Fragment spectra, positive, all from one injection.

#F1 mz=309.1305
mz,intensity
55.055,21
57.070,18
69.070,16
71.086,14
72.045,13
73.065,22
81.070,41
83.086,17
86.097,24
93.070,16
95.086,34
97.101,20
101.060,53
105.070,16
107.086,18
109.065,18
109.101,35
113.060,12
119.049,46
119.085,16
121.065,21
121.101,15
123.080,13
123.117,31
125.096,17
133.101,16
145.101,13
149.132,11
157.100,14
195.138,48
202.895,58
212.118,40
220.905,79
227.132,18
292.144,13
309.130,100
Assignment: Small ions: 149.132 C11H17+, 133.101 C10H13+, 123.117 C9H15+, 121.101 C9H13+, 121.065 C8H9O+, 119.085 C9H11+, 113.060 C6H9O2+, 109.101 C8H13+, 109.065 C7H9O+, 107.086 C8H11+, 105.070 C8H9+, 101.060 C5H9O2+, 97.101 C7H13+, 95.086 C7H11+, 93.070 C7H9+, 86.097 C5H12N+, 83.086 C6H11+, 81.070 C6H9+, 73.065 C4H9O+, 72.045 C3H6NO+, 71.086 C5H11+, 69.070 C5H9+, 57.070 C4H9+. Often a marker: 86.097 (leucine or isoleucine immonium); isomers are possible. No formula scored well. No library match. Eluted at 2327 s.

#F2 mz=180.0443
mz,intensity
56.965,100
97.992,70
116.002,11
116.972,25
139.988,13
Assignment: Likely calcium adduct ion: CaC6H10N3O+. Confidence 0.94. Eluted at 2328 s.

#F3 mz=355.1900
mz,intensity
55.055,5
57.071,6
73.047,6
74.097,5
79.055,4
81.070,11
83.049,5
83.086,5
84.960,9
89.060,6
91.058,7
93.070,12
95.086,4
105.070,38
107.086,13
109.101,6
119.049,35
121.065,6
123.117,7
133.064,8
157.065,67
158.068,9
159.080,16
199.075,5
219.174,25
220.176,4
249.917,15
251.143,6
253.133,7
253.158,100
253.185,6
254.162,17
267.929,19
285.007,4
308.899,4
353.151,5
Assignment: Ion C22H27O4+, likely [M+H]+ of C22H26O4; structure open. Likely class: Steroids and steroid derivatives. Confidence 0.83. Eluted at 2329 s.
Peaks: m/z 55.055 C4H7+ | m/z 57.071 C4H9+ | m/z 79.055 C6H7+ | m/z 81.070 C6H9+ | m/z 83.049 C5H7O+ | m/z 83.086 C6H11+ | m/z 93.070 C7H9+ | m/z 95.086 C7H11+ | m/z 105.070 C8H9+ | m/z 107.086 C8H11+ | m/z 109.101 C8H13+ | m/z 119.049 C8H7O+ | m/z 121.065 C8H9O+ | m/z 123.117 C9H15+ | m/z 133.064 C9H9O+ | m/z 157.065 C11H9O+ | m/z 159.080 C11H11O+ | m/z 199.075 C13H11O2+ | m/z 219.174 C15H23O+ | m/z 251.143 C18H19O+ | m/z 253.158 C18H21O+
Candidates for C22H26O4 [M+H]+, with the chance of each: CC(=O)Oc1ccc2c(c1)C=CC1C2CCC2(C)C(OC(C)=O)CCC12 (in silico): 11% | other: 89%

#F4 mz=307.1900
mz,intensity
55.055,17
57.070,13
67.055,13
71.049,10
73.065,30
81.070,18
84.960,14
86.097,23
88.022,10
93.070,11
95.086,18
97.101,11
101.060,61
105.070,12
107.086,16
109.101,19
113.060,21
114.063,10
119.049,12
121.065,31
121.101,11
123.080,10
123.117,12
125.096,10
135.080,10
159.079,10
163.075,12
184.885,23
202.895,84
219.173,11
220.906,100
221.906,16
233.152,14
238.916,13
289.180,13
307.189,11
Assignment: Precursor loses H2O to 289.180. Small ions: 135.080 C9H11O+, 125.096 C8H13O+, 123.117 C9H15+, 123.080 C8H11O+, 121.101 C9H13+, 121.065 C8H9O+, 113.060 C6H9O2+, 109.101 C8H13+, 107.086 C8H11+, 105.070 C8H9+, 101.060 C5H9O2+, 97.101 C7H13+, 95.086 C7H11+, 93.070 C7H9+, 86.097 C5H12N+, 81.070 C6H9+, 71.049 C4H7O+, 67.055 C5H7+, 55.055 C4H7+. Often a marker: 86.097 (leucine or isoleucine immonium); isomers are possible. No formula scored well. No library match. Eluted at 2329 s.

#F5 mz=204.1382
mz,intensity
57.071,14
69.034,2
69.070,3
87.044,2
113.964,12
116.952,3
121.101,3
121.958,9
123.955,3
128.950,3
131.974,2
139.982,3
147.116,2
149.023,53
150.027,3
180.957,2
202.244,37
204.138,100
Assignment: Ion formula probably C13H18NO+. This spectrum alone may not be enough to confirm it. Eluted at 2329 s.

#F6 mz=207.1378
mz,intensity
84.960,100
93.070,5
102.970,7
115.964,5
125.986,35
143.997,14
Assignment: Ion formula probably C13H19O2+. This spectrum alone may not be enough to confirm it. Some main peaks are unassigned, so the spectrum may be mixed. Eluted at 2329 s.

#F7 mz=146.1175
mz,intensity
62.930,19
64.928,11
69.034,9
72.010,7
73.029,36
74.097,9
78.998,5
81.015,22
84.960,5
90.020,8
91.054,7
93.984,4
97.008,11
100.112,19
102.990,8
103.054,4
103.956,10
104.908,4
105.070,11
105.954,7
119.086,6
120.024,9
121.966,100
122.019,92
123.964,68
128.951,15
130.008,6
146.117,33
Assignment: Ion formula probably C7H16NO2+. Some main peaks are unassigned, so the spectrum may be mixed. Eluted at 2330 s.

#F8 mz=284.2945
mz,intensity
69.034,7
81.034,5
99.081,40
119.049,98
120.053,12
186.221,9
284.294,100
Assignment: The ion is C18H38NO+. Eluted at 2334 s.

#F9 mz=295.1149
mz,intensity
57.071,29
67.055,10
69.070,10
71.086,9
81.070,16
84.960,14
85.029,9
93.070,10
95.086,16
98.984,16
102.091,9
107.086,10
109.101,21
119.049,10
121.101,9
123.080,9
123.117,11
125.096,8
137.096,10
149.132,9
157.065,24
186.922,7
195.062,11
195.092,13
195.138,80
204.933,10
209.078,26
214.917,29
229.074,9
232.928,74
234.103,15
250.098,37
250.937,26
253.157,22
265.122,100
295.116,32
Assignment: Small ions: 157.065 C11H9O+, 125.096 C8H13O+, 123.117 C9H15+, 123.080 C8H11O+, 121.101 C9H13+, 109.101 C8H13+, 107.086 C8H11+, 102.091 C5H12NO+, 95.086 C7H11+, 93.070 C7H9+, 85.029 C4H5O2+, 81.070 C6H9+, 71.086 C5H11+, 69.070 C5H9+, 67.055 C5H7+. No formula scored well. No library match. Eluted at 2334 s.

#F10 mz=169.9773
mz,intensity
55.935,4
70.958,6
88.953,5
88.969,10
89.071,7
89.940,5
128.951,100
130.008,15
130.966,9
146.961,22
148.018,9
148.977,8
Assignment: Likely inorganic or metal-containing ion. Confidence 0.80. Eluted at 2335 s.

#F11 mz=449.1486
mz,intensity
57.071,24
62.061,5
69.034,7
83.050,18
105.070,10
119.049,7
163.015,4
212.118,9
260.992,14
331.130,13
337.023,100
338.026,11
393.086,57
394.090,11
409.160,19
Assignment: Precursor loses C4H8 to 393.086. Small ions: 119.049 C8H7O+, 105.070 C8H9+, 83.050 C5H7O+, 69.034 C4H5O+. No formula scored well. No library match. Eluted at 2336 s.

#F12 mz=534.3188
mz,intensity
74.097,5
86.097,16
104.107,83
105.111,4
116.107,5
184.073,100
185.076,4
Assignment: Likely the lipid PC 18:2 (C26H48NO8P, [M+H]+). Confidence 0.87. Eluted at 2336 s.
Peaks: m/z 74.097 C4H12N+ | m/z 86.097 C5H12N+ | m/z 104.107 C5H14NO+ | m/z 116.107 C6H14NO+ | m/z 184.073 C5H15NO4P+

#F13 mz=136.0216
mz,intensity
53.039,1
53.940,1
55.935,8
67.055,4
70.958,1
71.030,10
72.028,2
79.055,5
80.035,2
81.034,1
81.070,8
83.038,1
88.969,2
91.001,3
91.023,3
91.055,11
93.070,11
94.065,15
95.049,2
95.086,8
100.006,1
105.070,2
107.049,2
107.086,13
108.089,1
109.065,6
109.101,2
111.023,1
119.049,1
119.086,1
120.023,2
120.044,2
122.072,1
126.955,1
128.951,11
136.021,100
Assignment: Ion formula probably C7H6NS+. This spectrum alone may not be enough to confirm it. Eluted at 2337 s.

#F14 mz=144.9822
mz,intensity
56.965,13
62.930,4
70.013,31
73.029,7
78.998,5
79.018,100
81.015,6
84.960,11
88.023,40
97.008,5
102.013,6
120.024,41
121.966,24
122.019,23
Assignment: Precursor loses C2H4O2 to 84.960. No formula scored well. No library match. Eluted at 2340 s.

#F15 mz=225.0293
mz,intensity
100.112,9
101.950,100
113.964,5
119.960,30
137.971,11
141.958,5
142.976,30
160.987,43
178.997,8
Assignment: Likely inorganic or metal-containing ion. Confidence 0.80. Eluted at 2342 s.

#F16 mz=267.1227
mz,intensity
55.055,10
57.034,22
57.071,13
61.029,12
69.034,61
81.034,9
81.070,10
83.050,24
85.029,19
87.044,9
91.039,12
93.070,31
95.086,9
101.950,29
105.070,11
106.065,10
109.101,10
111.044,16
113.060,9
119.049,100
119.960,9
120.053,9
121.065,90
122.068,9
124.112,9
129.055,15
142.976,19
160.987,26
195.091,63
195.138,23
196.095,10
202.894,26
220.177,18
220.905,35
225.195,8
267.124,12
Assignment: Ion C14H19O5+, likely [M+H]+ of C14H18O5; structure open. Confidence 0.81. Eluted at 2342 s.
Peaks: m/z 55.055 C4H7+ | m/z 57.034 C3H5O+ | m/z 57.071 C4H9+ | m/z 61.029 C2H5O2+ | m/z 69.034 C4H5O+ | m/z 81.034 C5H5O+ | m/z 81.070 C6H9+ | m/z 83.050 C5H7O+ | m/z 85.029 C4H5O2+ | m/z 87.044 C4H7O2+ | m/z 91.039 C3H7O3+ | m/z 93.070 C7H9+ | m/z 95.086 C7H11+ | m/z 105.070 C8H9+ | m/z 109.101 C8H13+ | m/z 111.044 C6H7O2+ | m/z 113.060 C6H9O2+ | m/z 119.049 C8H7O+ | m/z 121.065 C8H9O+ | m/z 129.055 C6H9O3+ | m/z 195.138 C12H19O2+ (C2O3 lost) | m/z 267.124 C14H19O5+ (precursor)

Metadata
Species: Nelumbo nucifera
Mass spectrometer: Q Exactive
Study design: Lotus leaf (Nelumbinis Folium) was analysed by LC-MS/MS for a GNPS molecular networking workshop.
Material: leaf
Method: Q Exactive
Dataset: Workshop molecular network
